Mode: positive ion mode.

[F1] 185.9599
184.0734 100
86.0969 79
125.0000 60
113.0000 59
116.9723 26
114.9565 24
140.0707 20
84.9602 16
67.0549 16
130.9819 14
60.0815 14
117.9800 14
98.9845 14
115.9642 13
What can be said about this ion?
Likely inorganic or metal-containing ion. This scan alone may not settle the call. Estimated probability 0.78. tR 22 s.

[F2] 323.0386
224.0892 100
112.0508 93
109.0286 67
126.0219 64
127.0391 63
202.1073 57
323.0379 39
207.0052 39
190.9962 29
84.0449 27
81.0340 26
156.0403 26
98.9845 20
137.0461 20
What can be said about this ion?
Neutral losses: C5H8O4 to 190.9962. Fragments with one fitting formula: 137.0461 C5H5N4O+, 112.0508 C4H6N3O+, 109.0286 C6H5O2+, 84.0449 C4H6NO+, 81.0340 C5H5O+. tR 23 s.

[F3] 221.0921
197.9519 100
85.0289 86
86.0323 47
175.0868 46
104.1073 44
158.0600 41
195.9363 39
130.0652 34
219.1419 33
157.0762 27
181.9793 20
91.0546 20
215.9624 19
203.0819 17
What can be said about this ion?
Composition C11H13N2O3+; not identified further. This scan alone may not settle the call. Estimated probability 0.97. tR 23 s.
Fragment ions: 85.0289 = C4H5O2+ (loss of C7H8N2O); 91.0546 = C7H7+ (loss of C4H6N2O3); 130.0652 = C9H8N+ (loss of C2H5NO3); 157.0762 = C10H9N2+ (loss of CH2O2 + H2O); 158.0600 = C10H8NO+ (loss of CH5NO2); 175.0868 = C10H11N2O+ (loss of CH2O2); 203.0819 = C11H11N2O2+ (loss of H2O)

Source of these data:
MS platform: Q Exactive
Run type: pooled QC
Method: C8 column, positive mode, Q Exactive
Data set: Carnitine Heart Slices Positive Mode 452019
